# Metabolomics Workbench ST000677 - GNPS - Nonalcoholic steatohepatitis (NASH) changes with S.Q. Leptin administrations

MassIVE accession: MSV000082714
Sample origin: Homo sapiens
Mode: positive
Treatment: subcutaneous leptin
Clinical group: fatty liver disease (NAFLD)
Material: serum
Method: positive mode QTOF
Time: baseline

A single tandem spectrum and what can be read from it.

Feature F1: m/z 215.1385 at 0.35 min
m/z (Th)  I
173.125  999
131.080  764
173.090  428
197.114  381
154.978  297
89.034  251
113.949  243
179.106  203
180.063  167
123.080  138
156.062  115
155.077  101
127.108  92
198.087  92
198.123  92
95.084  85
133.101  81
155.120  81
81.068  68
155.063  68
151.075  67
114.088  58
Ion formula probably C10H19N2O3+. This spectrum alone may not be enough to confirm it.
